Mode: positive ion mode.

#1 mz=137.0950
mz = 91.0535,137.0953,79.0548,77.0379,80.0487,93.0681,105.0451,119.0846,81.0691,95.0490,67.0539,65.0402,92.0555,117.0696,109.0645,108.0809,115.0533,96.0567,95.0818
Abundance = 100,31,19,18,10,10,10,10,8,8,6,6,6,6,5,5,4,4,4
label = C7H7+ loss of C2H6O,precursor,C6H7+ loss of C3H6O,C6H5+ loss of C3H8O,-,-,-,C9H11+ loss of H2O,C6H9+ loss of C3H4O,C6H7O+ loss of C3H6,C5H7+ loss of C4H6O,-,-,-,C7H9O+ loss of C2H4,-,-,-,-
Annotation: Best ion formula, uncertain: C9H13O+. tR 50 s.

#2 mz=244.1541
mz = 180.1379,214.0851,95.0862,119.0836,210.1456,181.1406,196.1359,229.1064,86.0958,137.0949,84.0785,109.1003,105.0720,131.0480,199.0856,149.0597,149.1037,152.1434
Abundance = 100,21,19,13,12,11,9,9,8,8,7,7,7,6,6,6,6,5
label = C11H18NO+ loss of CH2O2 + H2O,-,-,-,-,-,-,-,-,C9H13O+,-,C8H13+,-,C9H7O+,-,C9H9O2+ loss of C3H13NO2,-,C10H18N+ loss of C2H4O4
Annotation: Best ion formula, uncertain: C12H22NO4+. This spectrum alone may not be enough to confirm it. tR 96 s.

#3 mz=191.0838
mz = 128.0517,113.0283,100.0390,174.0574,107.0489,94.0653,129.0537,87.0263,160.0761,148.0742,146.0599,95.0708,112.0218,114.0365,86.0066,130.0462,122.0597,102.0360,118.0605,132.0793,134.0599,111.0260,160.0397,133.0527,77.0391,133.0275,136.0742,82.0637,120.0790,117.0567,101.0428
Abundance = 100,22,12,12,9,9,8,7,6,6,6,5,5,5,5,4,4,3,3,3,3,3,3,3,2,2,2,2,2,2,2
label = C6H10NS+ loss of CH5NO2,-,C4H6NO2+ loss of C3H9NS,C7H12NO2S+ loss of NH3,C7H7O+ loss of H8N2OS,C6H8N+ loss of CH7NO2S,-,C4H7S+,-,-,-,-,C5H6NS+ loss of C2H9NO2,C5H8NS+ loss of C2H7NO2,-,-,C7H8NO+ loss of H7NOS,-,-,-,-,-,-,-,-,-,-,-,-,-,-
Annotation: Best ion formula, uncertain: C7H15N2O2S+. tR 27 s.

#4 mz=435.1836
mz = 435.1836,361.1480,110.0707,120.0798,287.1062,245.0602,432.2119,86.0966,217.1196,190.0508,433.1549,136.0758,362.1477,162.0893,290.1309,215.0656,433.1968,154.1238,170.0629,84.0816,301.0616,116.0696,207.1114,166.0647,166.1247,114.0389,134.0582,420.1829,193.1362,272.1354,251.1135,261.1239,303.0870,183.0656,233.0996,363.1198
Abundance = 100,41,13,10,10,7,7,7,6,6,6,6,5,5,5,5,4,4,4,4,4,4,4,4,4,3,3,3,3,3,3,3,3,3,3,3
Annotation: Small ions: 136.0758 C8H10NO+, 120.0798 C8H10N+, 116.0696 C5H10NO2+, 86.0966 C5H12N+. Commonly read as 120.0798 (phenylalanine immonium), 86.0966 (leucine or isoleucine immonium), though other structures fit. tR 152 s.

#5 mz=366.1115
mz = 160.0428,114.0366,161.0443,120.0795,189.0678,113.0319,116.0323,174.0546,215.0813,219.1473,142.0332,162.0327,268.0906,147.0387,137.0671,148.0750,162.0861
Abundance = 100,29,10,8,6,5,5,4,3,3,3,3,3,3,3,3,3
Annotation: Ion C16H20N3O5S+, likely [M+H]+ of C16H19N3O5S; structure open. tR 84 s.

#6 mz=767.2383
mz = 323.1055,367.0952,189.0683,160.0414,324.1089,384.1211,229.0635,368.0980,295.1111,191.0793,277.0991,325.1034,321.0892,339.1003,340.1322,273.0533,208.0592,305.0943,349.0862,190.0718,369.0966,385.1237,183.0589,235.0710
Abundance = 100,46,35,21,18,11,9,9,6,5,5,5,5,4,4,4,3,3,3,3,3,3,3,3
label = -,-,-,C6H10NO2S+,-,-,-,-,-,-,-,-,-,-,-,-,-,-,-,-,-,-,-,-
Annotation: Best ion formula, uncertain: C32H43N6O12S2+. Likely class: Carboxylic acids and derivatives. tR 27 s.
Ranked candidates for C16H21N3O6S [2M+H]+: 30% amoxicilloic acid, CC1(C)SC(C(NC(=O)C(N)c2ccc(O)cc2)C(=O)O)NC1C(=O)O | 6% CC(C)(S)C(N=CC(NC(=O)C(N)c1ccc(O)cc1)C(=O)O)C(=O)O | 64% none of these

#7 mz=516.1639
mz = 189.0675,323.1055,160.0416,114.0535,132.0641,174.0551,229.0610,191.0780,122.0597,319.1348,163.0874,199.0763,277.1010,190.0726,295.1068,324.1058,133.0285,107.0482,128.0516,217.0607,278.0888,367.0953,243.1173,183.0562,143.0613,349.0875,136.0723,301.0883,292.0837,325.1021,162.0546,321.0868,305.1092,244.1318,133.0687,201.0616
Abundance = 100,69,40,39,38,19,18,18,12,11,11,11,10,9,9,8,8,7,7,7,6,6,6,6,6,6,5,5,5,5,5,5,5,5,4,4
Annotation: Small ions: 132.0641 C5H10NO3+, 122.0597 C7H8NO+, 114.0535 C5H8NO2+. tR 33 s.

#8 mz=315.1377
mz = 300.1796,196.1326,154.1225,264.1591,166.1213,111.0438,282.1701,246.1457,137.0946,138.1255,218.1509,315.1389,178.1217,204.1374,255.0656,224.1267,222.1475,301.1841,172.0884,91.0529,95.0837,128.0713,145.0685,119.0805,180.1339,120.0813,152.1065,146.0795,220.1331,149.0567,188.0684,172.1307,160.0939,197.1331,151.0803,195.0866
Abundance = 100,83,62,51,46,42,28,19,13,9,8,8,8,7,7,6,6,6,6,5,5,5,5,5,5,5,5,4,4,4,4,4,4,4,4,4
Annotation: Small ions: 154.1225 C9H16NO+, 111.0438 C6H7O2+, 91.0529 C7H7+. tR 137 s.

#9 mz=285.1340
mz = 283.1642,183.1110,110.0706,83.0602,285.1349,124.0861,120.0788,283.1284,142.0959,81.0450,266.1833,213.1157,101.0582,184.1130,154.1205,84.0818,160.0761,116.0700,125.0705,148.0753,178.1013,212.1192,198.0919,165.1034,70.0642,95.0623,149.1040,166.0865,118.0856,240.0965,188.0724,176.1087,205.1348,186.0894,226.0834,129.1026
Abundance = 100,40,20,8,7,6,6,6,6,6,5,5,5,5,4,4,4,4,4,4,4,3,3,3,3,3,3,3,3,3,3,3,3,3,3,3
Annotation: Small ions: 83.0602 C4H7N2+, 81.0450 C4H5N2+. tR 47 s.

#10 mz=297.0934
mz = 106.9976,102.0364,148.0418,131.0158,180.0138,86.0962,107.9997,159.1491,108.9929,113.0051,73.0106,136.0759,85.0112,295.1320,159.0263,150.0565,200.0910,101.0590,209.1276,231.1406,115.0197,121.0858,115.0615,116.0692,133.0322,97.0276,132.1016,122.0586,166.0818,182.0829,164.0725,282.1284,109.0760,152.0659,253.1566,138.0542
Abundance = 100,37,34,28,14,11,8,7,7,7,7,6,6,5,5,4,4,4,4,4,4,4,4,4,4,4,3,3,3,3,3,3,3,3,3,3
label = C3H7S2+,C4H8NS+,C5H10NO2S+ (*SC(C)(C)C(N)C(=O)O),C5H7O2S+,C5H10NO2S2+ (*SSC(C)(C)C(N)C(=O)O),C5H12N+,-,C8H19N2O+,-,C5H5OS+,C3H5S+,-,-,-,C10H7S+,C5H12NO2S+ (*SC(C)(C)C(N)C(=O)O),C9H14NO4+ loss of CH7NS2,C5H9O2+,-,-,-,-,-,-,-,-,-,-,-,-,-,-,-,-,-,-
Annotation: Likely Penicillamine disulfide, CC(C)(SSC(C)(C)C(N)C(=O)O)C(N)C(=O)O (C10H20N2O4S2, [M+H]+). Likely class: Carboxylic acids and derivatives. tR 19 s.
Ranked candidates for C10H20N2O4S2 [M+H]+: 89% Penicillamine disulfide, CC(C)(SSC(C)(C)C(N)C(=O)O)C(N)C(=O)O | 11% none of these

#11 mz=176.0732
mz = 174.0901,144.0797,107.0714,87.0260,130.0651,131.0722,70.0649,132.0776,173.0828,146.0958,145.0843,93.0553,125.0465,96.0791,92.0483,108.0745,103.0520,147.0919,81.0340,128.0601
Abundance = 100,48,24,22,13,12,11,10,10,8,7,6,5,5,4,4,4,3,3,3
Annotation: Small ions: 70.0649 C4H8N+. tR 36 s.

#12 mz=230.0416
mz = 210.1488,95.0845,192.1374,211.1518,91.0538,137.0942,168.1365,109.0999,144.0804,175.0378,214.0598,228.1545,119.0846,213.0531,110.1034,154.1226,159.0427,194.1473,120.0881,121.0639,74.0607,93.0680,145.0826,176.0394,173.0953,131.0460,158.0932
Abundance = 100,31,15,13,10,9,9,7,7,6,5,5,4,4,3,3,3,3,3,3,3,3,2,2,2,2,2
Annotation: Small ions: 91.0538 C7H7+. tR 92 s.

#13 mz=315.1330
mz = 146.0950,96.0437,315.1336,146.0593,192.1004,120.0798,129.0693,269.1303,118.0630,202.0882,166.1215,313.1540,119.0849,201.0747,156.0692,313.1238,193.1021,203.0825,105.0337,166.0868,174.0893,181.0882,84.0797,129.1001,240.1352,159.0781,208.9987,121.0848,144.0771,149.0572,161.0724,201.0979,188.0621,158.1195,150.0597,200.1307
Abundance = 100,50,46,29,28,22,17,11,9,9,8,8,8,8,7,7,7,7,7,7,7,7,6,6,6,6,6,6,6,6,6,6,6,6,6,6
label = C10H12N+,C5H6NO+,precursor,C9H8NO+,C11H14NO2+,C8H10N+,C10H9+,-,-,-,-,-,C9H11+,-,-,-,-,-,C7H5O+,-,C11H12NO+,-,C5H10N+,-,-,-,-,-,-,-,-,-,-,-,-,-
Annotation: Ion C17H19N2O4+, likely [M+H]+ of C17H18N2O4; structure open. tR 166 s.

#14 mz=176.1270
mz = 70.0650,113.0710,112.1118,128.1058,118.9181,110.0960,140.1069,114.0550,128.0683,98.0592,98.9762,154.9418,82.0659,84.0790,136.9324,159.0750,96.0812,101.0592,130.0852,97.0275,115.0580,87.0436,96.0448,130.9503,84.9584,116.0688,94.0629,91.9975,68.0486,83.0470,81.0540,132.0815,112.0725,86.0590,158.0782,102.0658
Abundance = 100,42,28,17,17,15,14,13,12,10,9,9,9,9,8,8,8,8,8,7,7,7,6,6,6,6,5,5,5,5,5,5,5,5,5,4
label = C4H8N+,-,C7H14N+ loss of CH2O2 + H2O,C7H14NO+ loss of CH4O2,-,C7H12N+ loss of CH6O3,C8H14NO+ loss of 2 H2O,C5H8NO2+ loss of C3H10O,-,C5H8NO+ loss of C3H10O2,-,-,-,-,-,-,-,C5H9O2+ loss of C3H9NO,C6H12NO2+ loss of C2H6O,-,-,C4H7O2+ loss of C4H11NO,C5H6NO+ loss of C3H12O2,-,-,-,-,-,C4H6N+,-,-,-,-,C4H8NO+ loss of C4H10O2,-,-
Annotation: Ion C8H18NO3+, likely [M+H]+ of C8H17NO3; structure open. This scan alone may not settle the call. tR 17 s.

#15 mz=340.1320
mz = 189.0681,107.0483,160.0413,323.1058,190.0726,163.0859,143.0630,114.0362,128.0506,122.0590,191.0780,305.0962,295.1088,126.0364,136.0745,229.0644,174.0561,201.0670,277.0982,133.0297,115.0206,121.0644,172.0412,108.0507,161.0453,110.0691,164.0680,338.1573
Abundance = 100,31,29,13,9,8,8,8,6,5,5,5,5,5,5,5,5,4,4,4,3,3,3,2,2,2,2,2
label = C7H13N2O2S+,C7H7O+,C6H10NO2S+,C15H19N2O4S+ loss of NH3,-,C9H11N2O+,C6H11N2S+,C5H8NS+,-,C7H8NO+,-,-,C14H19N2O3S+ loss of CH3NO,C6H8NS+,C8H10NO+,-,-,C8H13N2O2S+,-,-,-,-,-,-,-,-,-,-
Annotation: Tentatively CC1(C)SC(CNC(=O)C(N)c2ccc(O)cc2)NC1C(=O)O (C15H21N3O4S, [M+H]+). Likely class: Carboxylic acids and derivatives. tR 24 s.
Ranked candidates for C15H21N3O4S [M+H]+: 62% CC1(C)SC(CNC(=O)C(N)c2ccc(O)cc2)NC1C(=O)O | 38% none of these

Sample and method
Species: Homo sapiens
Acquired on: maXis
Preparation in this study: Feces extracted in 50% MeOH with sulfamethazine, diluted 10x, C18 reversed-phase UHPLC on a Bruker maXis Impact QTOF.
Sample metadata: clinical group: HIV infection with opioid and methamphetamine addiction; method: C18 RP-UHPLC, Bruker maXis Impact; extract: 50% methanol; material: feces; treatment: no buffer
Study: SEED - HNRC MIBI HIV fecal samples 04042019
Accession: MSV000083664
